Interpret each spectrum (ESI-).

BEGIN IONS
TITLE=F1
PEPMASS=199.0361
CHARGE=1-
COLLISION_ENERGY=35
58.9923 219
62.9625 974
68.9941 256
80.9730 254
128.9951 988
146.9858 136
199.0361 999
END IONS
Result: Tentative composition C5H12O6P-. Eluted at 6.2 min.

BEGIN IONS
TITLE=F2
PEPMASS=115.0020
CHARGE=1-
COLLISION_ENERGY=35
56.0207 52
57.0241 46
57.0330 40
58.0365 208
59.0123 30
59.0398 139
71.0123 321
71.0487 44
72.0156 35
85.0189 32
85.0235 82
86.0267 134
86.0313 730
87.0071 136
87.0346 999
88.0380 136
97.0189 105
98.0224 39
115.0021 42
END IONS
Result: Mass differences fit CO2 to 71.0123. The spectrum may be mixed. Eluted at 7.4 min.

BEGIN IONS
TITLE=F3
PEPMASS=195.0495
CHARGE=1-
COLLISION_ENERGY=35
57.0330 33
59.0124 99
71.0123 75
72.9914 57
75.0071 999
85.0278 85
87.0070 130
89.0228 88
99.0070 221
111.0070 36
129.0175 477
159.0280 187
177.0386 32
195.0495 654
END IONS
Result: Composition C6H11O7-; not identified further. This scan alone may not settle the call. Much of the strong signal is not assigned to this ion. Eluted at 7.8 min.

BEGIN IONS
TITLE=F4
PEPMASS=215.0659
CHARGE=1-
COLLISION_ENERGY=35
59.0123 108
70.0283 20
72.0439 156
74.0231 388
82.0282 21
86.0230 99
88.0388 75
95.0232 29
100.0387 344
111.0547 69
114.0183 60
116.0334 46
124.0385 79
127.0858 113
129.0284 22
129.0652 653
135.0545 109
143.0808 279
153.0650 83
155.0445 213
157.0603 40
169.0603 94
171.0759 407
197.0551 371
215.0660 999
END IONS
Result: Mass differences fit H2O to 197.0551, CO2 to 171.0759, C2H4O2 to 155.0445, C3H2O3 to 129.0652. Eluted at 7.7 min.

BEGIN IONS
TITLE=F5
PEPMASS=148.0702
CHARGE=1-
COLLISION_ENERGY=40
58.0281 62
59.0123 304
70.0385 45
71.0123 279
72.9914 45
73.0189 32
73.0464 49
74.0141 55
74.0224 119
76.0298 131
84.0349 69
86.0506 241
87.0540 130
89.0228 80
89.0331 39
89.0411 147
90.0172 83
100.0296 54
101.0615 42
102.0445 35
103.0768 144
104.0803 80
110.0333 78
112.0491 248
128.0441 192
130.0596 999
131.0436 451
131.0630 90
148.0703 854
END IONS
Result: Mass differences fit NH3 to 131.0436, H2O to 130.0596, 2 H2O to 112.0491. Eluted at 7.5 min.

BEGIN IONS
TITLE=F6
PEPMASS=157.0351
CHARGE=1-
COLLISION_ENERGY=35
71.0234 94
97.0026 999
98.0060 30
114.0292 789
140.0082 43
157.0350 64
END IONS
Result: Tentative composition C4H5N4O3-. This spectrum alone may not be enough to confirm it. Much of the strong signal is not assigned to this ion. Eluted at 6.8 min.

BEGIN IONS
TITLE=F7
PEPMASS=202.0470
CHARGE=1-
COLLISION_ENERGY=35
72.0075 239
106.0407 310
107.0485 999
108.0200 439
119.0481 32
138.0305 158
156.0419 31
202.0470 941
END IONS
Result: Composition C9H9NNaO3-; not identified further. Another ion of the same compound would help confirm this. Confidence 0.96. Eluted at 6.2 min.

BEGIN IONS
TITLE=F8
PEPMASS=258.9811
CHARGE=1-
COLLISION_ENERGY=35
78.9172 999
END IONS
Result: Likely inorganic or metal-containing ion. Confidence 0.80. Eluted at 6.8 min.

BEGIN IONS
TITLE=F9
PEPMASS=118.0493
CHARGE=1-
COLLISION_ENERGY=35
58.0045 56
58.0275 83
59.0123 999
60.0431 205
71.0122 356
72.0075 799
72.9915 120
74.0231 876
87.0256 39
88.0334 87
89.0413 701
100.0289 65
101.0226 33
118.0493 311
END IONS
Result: Mass differences fit C2H7N to 72.9915, C2H6O to 72.0075. Eluted at 7.2 min.

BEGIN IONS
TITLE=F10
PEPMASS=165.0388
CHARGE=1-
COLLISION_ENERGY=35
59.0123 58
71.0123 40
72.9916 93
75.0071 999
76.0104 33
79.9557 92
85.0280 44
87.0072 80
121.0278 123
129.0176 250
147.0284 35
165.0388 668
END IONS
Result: Composition C5H9O6-; not identified further. This scan alone may not settle the call. Much of the strong signal is not assigned to this ion. Eluted at 7.1 min.

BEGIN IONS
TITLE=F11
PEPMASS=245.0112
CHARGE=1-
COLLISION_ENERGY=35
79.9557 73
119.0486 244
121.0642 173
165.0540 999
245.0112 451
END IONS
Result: Tentative composition C9H9O6S-. This spectrum alone may not be enough to confirm it. Much of the strong signal is not assigned to this ion. Eluted at 7.7 min.

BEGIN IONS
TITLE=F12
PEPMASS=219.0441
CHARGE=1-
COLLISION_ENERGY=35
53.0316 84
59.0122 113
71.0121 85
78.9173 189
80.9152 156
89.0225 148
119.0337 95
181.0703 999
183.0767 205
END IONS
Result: Tentatively Mannitol, OCC(O)C(O)C(O)C(O)CO or a related isomer (C6H14O6, [M+Cl]-). The selected precursor is its M+2 isotope peak. Confidence 0.52. Eluted at 6.8 min.

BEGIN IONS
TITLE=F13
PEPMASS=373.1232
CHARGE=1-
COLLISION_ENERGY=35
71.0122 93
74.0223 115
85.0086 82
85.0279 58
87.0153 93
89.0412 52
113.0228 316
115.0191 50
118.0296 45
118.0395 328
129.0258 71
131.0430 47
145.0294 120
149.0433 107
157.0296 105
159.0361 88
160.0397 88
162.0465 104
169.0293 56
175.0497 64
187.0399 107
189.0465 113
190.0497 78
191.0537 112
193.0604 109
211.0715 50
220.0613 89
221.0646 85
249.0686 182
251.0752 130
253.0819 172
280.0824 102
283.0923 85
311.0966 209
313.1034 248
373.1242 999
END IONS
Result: Mass differences fit C2H4O2 to 313.1034, C6H10O5 to 211.0715, C6H12O6 to 193.0604. Eluted at 7.6 min.

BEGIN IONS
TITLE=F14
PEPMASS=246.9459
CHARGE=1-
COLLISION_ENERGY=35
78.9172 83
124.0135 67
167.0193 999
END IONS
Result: Tentative formulas, best first: C4H8BrO7- (43% of fragment height). Eluted at 6.6 min.

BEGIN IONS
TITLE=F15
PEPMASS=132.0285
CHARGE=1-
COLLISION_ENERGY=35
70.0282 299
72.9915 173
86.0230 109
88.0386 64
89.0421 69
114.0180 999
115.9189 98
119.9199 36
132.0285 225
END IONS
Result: Mass differences fit H2O to 114.0180, CH2O2 to 86.0230. Eluted at 6.3 min.

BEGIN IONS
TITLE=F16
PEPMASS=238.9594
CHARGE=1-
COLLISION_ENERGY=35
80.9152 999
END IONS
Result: Likely inorganic or metal-containing ion. Confidence 0.80. Eluted at 7.0 min.

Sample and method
Source: Mus musculus
MS platform: Thermo Q Exactive Orbitrap
Preparation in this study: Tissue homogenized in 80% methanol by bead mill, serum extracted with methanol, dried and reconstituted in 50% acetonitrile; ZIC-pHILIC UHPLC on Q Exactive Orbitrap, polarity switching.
Health: diabetic pregnancy (hyperglycemic)
Treatment: 13C-glucose infusion of dam for 3 hours
Time: embryonic day 18
Genotype: Akita diabetic dam
Material: maternal serum
Data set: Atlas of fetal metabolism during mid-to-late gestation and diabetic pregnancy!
